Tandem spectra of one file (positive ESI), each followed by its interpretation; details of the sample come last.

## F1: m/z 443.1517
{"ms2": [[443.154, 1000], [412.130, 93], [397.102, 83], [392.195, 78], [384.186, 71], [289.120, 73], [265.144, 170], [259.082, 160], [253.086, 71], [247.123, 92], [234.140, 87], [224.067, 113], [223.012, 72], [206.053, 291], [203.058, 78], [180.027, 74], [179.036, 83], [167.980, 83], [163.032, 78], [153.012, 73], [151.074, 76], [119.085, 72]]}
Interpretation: Formula candidates: C20H28KN4O3S+ (score 0.63, explains 91%). If right, neutral C20H28N4O3S, [M+K]+. If C20H28KN4O3S+: peaks explained: 289.120 C15H22KO3+, 259.082 C12H11N4O3+, 203.058 C9H12KN2O+, 167.980 C3H3KN3O3+, 163.032 C8H7N2S+, 153.012 C6H5N2OS+, 119.085 C9H11+. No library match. RT 1.8 min.

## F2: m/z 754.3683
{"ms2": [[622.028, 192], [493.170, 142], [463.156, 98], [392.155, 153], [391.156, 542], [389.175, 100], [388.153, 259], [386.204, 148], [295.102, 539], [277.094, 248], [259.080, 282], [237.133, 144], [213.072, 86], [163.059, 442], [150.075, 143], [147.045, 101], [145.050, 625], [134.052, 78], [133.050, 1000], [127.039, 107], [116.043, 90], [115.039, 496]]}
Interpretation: By mass alone: 115.039 C5H7O3+. No formula scored well. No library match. RT 1.9 min.

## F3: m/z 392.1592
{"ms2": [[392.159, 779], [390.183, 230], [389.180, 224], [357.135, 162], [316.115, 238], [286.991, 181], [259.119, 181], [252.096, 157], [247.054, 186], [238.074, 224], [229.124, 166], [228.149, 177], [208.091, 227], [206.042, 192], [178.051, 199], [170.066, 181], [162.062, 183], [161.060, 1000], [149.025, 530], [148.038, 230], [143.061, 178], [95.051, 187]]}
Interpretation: No formula scored well. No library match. RT 2.0 min.

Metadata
Species: Acer (maple)
Instrument: maXis
Material: maple leaves
Method: maXis Q-TOF, C18, positive ESI
Extract: DCM:MeOH 2:1
Data set: 3DAtta texana fungus garden
